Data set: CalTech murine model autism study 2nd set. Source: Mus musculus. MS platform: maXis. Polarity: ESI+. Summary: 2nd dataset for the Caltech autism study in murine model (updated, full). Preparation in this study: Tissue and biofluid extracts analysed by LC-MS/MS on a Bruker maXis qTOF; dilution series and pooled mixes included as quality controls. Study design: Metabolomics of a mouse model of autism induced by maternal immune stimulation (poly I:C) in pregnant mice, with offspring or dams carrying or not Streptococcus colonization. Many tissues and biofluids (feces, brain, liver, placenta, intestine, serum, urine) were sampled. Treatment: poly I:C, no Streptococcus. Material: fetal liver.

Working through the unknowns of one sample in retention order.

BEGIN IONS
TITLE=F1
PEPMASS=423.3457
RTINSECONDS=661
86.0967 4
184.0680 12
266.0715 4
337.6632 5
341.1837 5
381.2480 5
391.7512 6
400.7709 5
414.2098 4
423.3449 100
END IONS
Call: Low-mass fragments fit 86.0967 C5H12N+. Often a marker: 86.0967 (leucine or isoleucine immonium); isomers are possible.

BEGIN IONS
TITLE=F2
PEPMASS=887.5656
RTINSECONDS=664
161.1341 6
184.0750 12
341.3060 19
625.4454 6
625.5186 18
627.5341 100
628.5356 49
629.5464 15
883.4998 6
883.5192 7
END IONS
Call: Likely formula C47H83O13P ([M+H]+, ion C47H84O13P+). Class: Glycerophospholipids.
Fragment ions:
  m/z 627.5341 C41H71O4+
  m/z 625.4454 C32H66O9P+
  m/z 341.3060 C21H41O3+

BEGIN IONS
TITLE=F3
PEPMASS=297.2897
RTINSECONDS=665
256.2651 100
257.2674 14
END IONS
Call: Ion formula probably C18H37N2O+. This scan alone may not settle the call.
Fragment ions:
  m/z 256.2651 C16H34NO+ loss of C2H3N

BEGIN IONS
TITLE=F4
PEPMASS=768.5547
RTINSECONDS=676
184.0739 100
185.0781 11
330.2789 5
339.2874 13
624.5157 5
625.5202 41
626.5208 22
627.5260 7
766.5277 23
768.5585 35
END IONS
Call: Likely formula C43H78NO8P ([M+H]+, ion C43H79NO8P+). Class: Glycerophospholipids.
Fragment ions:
  m/z 768.5585 C43H79NO8P+ precursor
  m/z 339.2874 C21H39O3+
  m/z 330.2789 C22H36NO+
  m/z 184.0739 C5H15NO4P+

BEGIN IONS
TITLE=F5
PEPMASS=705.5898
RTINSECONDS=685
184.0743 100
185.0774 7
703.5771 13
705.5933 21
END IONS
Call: Ion formula C39H82N2O6P+; adduct and structure open. Class: Sphingolipids.
Fragment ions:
  m/z 705.5933 C39H82N2O6P+ precursor
  m/z 184.0743 C5H15NO4P+

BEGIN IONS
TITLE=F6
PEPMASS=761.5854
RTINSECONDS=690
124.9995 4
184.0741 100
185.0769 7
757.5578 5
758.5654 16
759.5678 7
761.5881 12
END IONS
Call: Ion formula probably C42H83NO8P+. What was isolated is the M+1 isotope of that ion.

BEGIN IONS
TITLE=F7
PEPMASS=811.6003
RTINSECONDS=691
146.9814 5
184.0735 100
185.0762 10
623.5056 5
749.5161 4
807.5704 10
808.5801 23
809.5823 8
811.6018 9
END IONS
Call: Probably PC 38:4, C46H84NO8P, as [M+H]+. What was isolated is the M+1 isotope of that ion.

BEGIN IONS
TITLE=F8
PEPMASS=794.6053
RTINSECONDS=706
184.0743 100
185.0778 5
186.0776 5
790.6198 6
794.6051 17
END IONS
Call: Ion formula probably C46H85NO7P+. Another ion of the same compound would help confirm this.

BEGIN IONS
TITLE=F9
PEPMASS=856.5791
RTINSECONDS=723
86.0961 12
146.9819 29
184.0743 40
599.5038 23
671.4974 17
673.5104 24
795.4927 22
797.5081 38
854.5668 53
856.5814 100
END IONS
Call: Ion formula probably C48H84NNaO8P+. This scan alone may not settle the call.
Fragment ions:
  m/z 856.5814 C48H84NNaO8P+ precursor
  m/z 797.5081 C45H75NaO8P+ loss of C3H9N
  m/z 146.9819 C2H5NaO4P+
  m/z 86.0961 C5H12N+

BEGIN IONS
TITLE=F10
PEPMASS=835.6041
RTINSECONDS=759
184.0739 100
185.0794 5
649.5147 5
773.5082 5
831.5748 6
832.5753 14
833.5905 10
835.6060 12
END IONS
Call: Tentatively the lipid PC 40:6 (C48H84NO8P, [M+H]+). What was isolated is the M+1 isotope of that ion.

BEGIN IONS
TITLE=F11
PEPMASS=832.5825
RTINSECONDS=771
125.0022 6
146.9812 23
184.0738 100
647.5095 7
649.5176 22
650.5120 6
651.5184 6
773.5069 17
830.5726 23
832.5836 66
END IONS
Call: Ion formula probably C46H84NNaO8P+. Class: Glycerophospholipids.
Fragment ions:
  m/z 832.5836 C46H84NNaO8P+ precursor
  m/z 773.5069 C43H75NaO8P+ loss of C3H9N
  m/z 146.9812 C2H5NaO4P+

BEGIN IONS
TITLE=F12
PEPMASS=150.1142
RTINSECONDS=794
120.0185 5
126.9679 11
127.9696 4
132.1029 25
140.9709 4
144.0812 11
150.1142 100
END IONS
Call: Neutral losses: H2O to 132.1029. Low-mass fragments fit 132.1029 C6H14NO2+.

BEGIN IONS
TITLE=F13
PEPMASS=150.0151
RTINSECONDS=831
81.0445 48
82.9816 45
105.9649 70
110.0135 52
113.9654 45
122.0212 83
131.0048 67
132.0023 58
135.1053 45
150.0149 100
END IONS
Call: Neutral losses: CO to 122.0212.

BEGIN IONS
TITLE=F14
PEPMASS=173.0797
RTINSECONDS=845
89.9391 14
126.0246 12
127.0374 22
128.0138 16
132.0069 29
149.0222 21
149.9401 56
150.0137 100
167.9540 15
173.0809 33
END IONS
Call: Ion formula probably C8H13O4+. The call may need more than this one scan. Some main peaks are unassigned, so the spectrum may be mixed.

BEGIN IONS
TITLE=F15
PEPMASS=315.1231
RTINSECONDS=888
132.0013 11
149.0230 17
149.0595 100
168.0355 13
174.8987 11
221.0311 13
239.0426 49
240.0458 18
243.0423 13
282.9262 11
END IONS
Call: Ion formula probably C18H19O5+. Some main peaks are unassigned, so the spectrum may be mixed.

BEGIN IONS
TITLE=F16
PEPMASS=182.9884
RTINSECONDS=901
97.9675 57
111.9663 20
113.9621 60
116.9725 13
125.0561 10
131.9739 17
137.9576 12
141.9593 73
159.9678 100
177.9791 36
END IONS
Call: Reads as inorganic or metal-containing ion.
